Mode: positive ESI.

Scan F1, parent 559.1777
201.052 : 21 [C10H10NaO3+], 308.087 : 11 [C13H17NaO7+•], 322.102 : 100 [C14H19NaO7+•], 349.126 : 29 [C16H22NaO7+], 354.089 : 7, 394.090 : 4, 421.111 : 7 [C18H22NaO10+ (loss of C8H10O2)], 427.123 : 9 [C19H23O11+ (loss of C7H9NaO)], 439.132 : 7, 445.133 : 7, 469.144 : 7, 559.177 : 76 [precursor]
What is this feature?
Ion formula probably C26H32NaO12+. Confidence 0.73. It comes off at 1.7 min.

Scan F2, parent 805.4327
185.042 : 11 [C6H10NaO5+], 643.380 : 100 [C35H56NaO9+ (loss of C6H10O5)], 805.433 : 57 [precursor]
Annotation?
Ion C41H66NaO14+, likely [M+Na]+ of C41H66O14; structure open. Likely class: Prenol lipids. Confidence 0.96. It comes off at 4.1 min.
Possible structures for C41H66O14 [M+Na]+ (probability): Ilekudinoside D, CC1CCC2(C(=O)OC3OC(CO)C(O)C(O)C3O)CCC3(C)C(=CCC4C5(C)CCC(OC6OCC(O)C(O)C6O)C(C)(CO)C5CCC43C)C2C1(C)O (0.09); CC1(C)CCC2(C(=O)OC3OC(CO)C(O)C(O)C3O)C(O)CC3(C)C(=CCC4C5(C)CCC(OC6OCC(O)C(O)C6O)C(C)(CO)C5CCC43C)C2C1 (0.03); something else (0.88)

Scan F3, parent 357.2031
119.049 : 13 [C8H7O+], 133.029 : 6 [C8H5O2+], 137.059 : 6 [C8H9O2+], 147.044 : 38 [C9H7O2+], 151.076 : 21 [C9H11O2+], 153.054 : 4 [C8H9O3+], 159.080 : 17 [C11H11O+ (loss of C9H19NaO3)], 163.075 : 3 [C10H11O2+ (loss of C10H19NaO2)], 165.055 : 22 [C9H9O3+ (loss of C11H21NaO)], 165.090 : 3, 177.054 : 6 [C10H9O3+ (loss of C10H21NaO)], 177.090 : 5 [C11H13O2+ (loss of C9H17NaO2)], 178.061 : 8, 178.099 : 15 [C11H14O2+•], 179.070 : 6 [C10H11O3+ (loss of C10H19NaO)], 179.107 : 32 [C11H15O2+ (loss of C9H15NaO2)], 187.075 : 6 [C12H11O2+ (loss of C8H19NaO2)], 191.070 : 6 [C11H11O3+ (loss of C9H19NaO)], 239.872 : 3, 255.100 : 5 [C14H16NaO3+ (loss of C6H14O)], 273.115 : 6, 301.106 : 34, 316.130 : 23, 357.203 : 100 [precursor]
What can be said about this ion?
Ion formula probably C20H30NaO4+. Another ion of the same compound would help confirm this. Confidence 0.81. It comes off at 5.5 min.

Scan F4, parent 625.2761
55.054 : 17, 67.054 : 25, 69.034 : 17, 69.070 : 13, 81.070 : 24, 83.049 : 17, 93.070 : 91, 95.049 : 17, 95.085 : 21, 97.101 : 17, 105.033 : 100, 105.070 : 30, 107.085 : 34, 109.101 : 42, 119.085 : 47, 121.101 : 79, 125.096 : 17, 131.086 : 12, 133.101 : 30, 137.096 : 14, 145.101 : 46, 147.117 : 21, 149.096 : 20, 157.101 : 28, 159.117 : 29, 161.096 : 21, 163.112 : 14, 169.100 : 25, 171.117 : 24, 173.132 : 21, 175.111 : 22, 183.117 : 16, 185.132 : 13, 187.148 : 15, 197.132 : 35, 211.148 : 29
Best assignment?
Low-mass fragments fit 173.132 C13H17+, 171.117 C13H15+, 163.112 C11H15O+, 159.117 C12H15+, 157.101 C12H13+, 149.096 C10H13O+, 147.117 C11H15+, 145.101 C11H13+, 137.096 C9H13O+, 133.101 C10H13+, 131.086 C10H11+, 125.096 C8H13O+, 121.101 C9H13+, 119.085 C9H11+, 109.101 C8H13+, 107.085 C8H11+, 105.070 C8H9+, 97.101 C7H13+, 95.085 C7H11+, 95.049 C6H7O+, 93.070 C7H9+, 83.049 C5H7O+, 81.070 C6H9+, 69.070 C5H9+, 69.034 C4H5O+, 67.054 C5H7+, 55.054 C4H7+. Candidate ion formulas, none certain: C36H42NaO8+ (score 0.15, explains 96%). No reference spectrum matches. It comes off at 6.3 min.

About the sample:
Preparation in this study: LC-accurate mass MS/MS in positive ESI mode with a PFP column; mixtures of compound standards.
Run type: standard
Material: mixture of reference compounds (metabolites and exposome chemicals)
Method: positive ESI, PFP column
Data set: 2022 CASMI Contest - Raw Data
MassIVE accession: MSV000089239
